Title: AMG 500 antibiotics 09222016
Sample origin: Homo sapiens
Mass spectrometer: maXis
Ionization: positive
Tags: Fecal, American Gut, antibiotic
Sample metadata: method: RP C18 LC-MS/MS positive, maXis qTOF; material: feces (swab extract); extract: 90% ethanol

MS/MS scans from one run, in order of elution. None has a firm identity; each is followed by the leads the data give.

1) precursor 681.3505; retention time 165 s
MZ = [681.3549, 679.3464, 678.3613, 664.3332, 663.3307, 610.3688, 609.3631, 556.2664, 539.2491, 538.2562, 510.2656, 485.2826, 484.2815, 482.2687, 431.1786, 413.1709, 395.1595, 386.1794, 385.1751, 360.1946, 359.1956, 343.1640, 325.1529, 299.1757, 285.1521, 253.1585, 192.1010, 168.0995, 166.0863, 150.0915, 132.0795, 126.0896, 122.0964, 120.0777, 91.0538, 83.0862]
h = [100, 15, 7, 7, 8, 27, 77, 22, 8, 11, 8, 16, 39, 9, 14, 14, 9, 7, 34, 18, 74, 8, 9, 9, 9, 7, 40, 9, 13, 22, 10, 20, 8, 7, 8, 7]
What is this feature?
Fragments with one fitting formula: 132.0795 C9H10N+, 122.0964 C8H12N+, 91.0538 C7H7+. No formula scored well. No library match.

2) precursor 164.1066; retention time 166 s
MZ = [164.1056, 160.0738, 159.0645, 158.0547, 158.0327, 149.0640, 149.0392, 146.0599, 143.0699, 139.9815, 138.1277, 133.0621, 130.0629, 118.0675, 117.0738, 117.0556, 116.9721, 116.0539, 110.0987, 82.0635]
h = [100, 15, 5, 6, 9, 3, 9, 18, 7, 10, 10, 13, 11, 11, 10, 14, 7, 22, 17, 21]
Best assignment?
Tentative composition C10H14NO+.

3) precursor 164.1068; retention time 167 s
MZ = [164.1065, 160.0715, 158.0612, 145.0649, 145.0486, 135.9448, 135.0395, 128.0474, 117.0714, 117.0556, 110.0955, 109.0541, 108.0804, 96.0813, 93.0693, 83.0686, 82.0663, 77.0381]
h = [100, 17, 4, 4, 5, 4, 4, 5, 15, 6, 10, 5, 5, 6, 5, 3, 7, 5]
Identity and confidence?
Likely formula C10H13NO ([M+H]+, ion C10H14NO+).

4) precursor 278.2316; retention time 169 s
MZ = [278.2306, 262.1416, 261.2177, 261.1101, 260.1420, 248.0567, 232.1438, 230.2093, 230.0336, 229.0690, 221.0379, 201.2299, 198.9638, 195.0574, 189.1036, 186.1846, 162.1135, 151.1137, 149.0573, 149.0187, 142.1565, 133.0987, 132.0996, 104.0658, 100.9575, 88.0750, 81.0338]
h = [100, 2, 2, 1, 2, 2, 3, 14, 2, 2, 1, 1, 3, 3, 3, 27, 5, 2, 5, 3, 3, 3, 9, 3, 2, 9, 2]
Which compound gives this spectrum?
Tentative composition C14H32NO4+. This scan alone may not settle the call. Estimated probability 0.81.
Candidates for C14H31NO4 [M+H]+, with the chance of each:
  0.16 3-[2,3-dihydroxypropyl(octyl)amino]propane-1,2-diol, CCCCCCCCN(CC(O)CO)CC(O)CO
  0.10 CCCCCCCC[N+]([O-])(CCO)CCOCCO (in silico)
  0.74 none of these
Assigned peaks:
  278.2306 = precursor
  230.2093 = C13H28NO2+ (loss of CH4O2)
  186.1846 = C11H24NO+ (loss of C3H8O3)
  88.0750 = C4H10NO+ (loss of C10H22O3)
  81.0338 = C5H5O+ (loss of C9H27NO3)

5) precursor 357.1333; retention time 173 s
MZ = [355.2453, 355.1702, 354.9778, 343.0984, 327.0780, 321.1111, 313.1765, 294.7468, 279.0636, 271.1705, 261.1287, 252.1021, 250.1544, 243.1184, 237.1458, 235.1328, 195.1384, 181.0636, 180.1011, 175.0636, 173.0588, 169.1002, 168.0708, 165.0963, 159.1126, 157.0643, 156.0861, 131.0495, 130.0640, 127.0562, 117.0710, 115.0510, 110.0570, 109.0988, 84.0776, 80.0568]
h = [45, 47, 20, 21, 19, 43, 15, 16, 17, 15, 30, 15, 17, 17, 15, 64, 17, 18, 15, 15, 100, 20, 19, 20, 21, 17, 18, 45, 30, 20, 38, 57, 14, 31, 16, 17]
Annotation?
Likely formula C20H20O6 ([M+H]+, ion C20H21O6+). Much of the strong signal is not assigned to this ion.

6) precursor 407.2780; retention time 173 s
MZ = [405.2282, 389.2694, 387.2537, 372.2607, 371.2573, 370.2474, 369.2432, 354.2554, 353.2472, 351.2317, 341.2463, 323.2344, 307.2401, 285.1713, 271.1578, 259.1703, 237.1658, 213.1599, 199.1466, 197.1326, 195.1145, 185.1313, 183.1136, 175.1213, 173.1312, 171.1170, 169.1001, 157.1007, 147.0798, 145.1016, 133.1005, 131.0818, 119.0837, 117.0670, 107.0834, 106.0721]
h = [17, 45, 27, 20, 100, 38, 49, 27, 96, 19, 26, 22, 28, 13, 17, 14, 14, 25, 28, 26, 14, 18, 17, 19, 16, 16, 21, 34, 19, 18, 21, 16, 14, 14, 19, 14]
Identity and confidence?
Likely formula C24H38O5 ([M+H]+, ion C24H39O5+).

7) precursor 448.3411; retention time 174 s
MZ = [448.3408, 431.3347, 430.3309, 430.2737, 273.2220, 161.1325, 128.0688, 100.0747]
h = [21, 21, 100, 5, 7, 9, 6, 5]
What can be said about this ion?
The ion is C27H46NO4+. This scan alone may not settle the call. Estimated probability 0.98.
Assigned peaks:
  448.3408 = precursor
  430.3309 = C27H44NO3+ (loss of H2O)
  128.0688 = C6H10NO2+
  100.0747 = C5H10NO+

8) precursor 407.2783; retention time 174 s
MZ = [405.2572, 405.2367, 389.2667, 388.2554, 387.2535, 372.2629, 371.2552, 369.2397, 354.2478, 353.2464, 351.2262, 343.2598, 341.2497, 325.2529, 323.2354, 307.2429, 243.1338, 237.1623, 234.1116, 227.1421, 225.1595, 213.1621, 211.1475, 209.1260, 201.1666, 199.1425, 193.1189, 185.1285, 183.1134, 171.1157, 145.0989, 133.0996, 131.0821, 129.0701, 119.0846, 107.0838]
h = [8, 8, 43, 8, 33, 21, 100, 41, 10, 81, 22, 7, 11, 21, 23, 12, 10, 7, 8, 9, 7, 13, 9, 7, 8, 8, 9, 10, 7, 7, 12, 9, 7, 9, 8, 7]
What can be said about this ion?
Tentatively 3-alpha-7-beta-12-keto, CC(CCC(=O)O)C1CCC2C3C(O)CC4CC(O)CCC4(C)C3CC(=O)C12C (C24H38O5, [M+H]+). Likely class: Steroids and steroid derivatives. Estimated probability 0.53.
Candidates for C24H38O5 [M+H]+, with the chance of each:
  0.53 3-alpha-7-beta-12-keto, CC(CCC(=O)O)C1CCC2C3C(O)CC4CC(O)CCC4(C)C3CC(=O)C12C
  0.05 3alpha,12beta-Dihydroxy-11-oxo-5beta-cholan-24-oic Acid, CC(CCC(=O)O)C1CCC2C3CCC4CC(O)CCC4(C)C3C(=O)C(O)C12C
  0.04 CC(CCC(=O)O)C1CC(=O)C2C3CCC4CC(O)CCC4(C)C3CC(O)C12C
  0.38 none of these
Assigned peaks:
  389.2667 = C24H37O4+ (loss of H2O)
  372.2629 = C24H36O3+•
  371.2552 = C24H35O3+ (loss of 2 H2O)
  353.2464 = C24H33O2+ (loss of 3 H2O)
  343.2598 = C23H35O2+ (loss of CH2O2 + H2O)
  323.2354 = C23H31O+ (loss of CH8O4)
  213.1621 = C16H21+ (loss of C8H18O5)
  211.1475 = C16H19+ (loss of C8H20O5)
  171.1157 = C13H15+
  133.0996 = C10H13+
  119.0846 = C9H11+
  107.0838 = C8H11+

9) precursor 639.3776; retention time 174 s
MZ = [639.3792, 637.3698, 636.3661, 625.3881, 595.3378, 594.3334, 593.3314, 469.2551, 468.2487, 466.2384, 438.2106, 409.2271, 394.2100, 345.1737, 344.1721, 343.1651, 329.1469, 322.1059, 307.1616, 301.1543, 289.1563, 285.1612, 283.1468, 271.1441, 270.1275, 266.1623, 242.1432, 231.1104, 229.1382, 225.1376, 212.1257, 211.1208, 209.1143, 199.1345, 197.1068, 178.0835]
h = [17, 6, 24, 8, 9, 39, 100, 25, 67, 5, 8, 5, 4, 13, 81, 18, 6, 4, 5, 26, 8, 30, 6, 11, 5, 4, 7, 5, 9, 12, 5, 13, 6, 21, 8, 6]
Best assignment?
Likely formula C35H50N4O7 ([M+H]+, ion C35H51N4O7+). Likely class: Tetrapyrroles and derivatives. Estimated probability 0.88.
Assigned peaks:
  593.3314 = C33H45N4O6+ (loss of C2H6O)
  469.2551 = C28H37O6+ (loss of C7H14N4O)
  468.2487 = C26H34N3O5+ (loss of C9H17NO2)
  394.2100 = C23H28N3O3+
  344.1721 = C22H22N3O+
  329.1469 = C18H21N2O4+
  322.1059 = C19H16NO4+
  307.1616 = C16H23N2O4+
  289.1563 = C21H21O+
  285.1612 = C22H21+
  270.1275 = C8H20N3O7+
  266.1623 = C17H20N3+
  231.1104 = C13H15N2O2+
  225.1376 = C15H17N2+
  211.1208 = C14H15N2+
  199.1345 = C14H17N+•
  197.1068 = C13H13N2+

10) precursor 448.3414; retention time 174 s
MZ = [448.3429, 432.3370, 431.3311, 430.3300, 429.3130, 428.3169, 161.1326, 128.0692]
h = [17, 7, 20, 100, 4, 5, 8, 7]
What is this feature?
The ion is C27H46NO4+. This scan alone may not settle the call. Estimated probability 0.98.
Assigned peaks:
  448.3429 = precursor
  430.3300 = C27H44NO3+ (loss of H2O)
  128.0692 = C6H10NO2+

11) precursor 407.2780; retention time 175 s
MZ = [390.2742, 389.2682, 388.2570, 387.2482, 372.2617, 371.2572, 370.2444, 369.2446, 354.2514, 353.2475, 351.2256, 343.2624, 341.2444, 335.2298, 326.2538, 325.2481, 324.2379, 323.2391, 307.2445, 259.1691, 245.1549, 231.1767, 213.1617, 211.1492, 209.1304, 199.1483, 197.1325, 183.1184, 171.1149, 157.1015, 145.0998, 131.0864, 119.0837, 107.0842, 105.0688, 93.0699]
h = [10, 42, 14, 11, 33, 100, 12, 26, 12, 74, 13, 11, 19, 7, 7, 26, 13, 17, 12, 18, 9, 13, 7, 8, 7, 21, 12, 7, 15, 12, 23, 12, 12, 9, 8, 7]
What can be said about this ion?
Likely 3-alpha-7-beta-12-keto, CC(CCC(=O)O)C1CCC2C3C(O)CC4CC(O)CCC4(C)C3CC(=O)C12C or a close isomer (C24H38O5, [M+H]+).

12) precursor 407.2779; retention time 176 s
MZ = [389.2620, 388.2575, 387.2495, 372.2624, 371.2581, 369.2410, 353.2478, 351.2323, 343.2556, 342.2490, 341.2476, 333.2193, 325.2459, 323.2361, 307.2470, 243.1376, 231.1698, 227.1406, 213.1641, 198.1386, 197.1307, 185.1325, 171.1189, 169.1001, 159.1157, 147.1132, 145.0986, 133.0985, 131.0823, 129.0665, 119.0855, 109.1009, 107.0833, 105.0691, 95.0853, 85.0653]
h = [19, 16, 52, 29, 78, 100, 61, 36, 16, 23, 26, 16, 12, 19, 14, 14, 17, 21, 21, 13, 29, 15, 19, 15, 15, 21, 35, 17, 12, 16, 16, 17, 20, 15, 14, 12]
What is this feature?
The ion is C24H39O5+. This scan alone may not settle the call.

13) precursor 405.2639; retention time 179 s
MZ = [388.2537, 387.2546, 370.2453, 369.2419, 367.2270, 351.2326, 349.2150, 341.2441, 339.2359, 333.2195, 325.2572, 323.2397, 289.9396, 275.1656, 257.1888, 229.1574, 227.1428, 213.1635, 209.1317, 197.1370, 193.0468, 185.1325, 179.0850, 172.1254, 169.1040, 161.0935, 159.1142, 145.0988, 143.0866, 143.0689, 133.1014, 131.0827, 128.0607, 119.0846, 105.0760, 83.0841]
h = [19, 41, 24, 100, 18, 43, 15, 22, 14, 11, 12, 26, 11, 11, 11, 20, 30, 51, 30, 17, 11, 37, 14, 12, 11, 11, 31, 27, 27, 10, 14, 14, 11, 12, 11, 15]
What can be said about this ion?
The ion is C24H37O5+. This scan alone may not settle the call.

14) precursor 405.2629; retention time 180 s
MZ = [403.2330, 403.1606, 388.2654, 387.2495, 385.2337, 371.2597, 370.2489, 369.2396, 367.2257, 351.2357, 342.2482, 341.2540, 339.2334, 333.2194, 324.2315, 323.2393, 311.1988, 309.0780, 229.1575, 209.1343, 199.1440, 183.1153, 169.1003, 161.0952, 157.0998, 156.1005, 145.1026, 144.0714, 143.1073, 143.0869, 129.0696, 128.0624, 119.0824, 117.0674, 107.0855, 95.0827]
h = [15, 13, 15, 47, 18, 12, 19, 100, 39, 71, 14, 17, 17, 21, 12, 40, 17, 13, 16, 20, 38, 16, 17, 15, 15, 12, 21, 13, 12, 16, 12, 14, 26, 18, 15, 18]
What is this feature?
Likely formula C24H36O5 ([M+H]+, ion C24H37O5+).

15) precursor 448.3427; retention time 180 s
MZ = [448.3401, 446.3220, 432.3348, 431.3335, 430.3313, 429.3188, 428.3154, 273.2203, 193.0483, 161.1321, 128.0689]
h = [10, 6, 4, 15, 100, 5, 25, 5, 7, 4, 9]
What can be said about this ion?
The ion is C27H46NO4+.

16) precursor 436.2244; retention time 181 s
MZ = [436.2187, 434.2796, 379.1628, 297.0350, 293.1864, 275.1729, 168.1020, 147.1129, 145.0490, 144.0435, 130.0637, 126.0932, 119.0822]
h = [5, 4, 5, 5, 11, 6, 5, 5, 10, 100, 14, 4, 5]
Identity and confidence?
Likely formula C25H29N3O4 ([M+H]+, ion C25H30N3O4+). This scan alone may not settle the call. Estimated probability 0.74.
Assigned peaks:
  436.2187 = precursor
  379.1628 = C22H23N2O4+ (loss of C3H7N)
  275.1729 = C16H23N2O2+ (loss of C9H7NO2)
  144.0435 = C9H6NO+
  130.0637 = C9H8N+
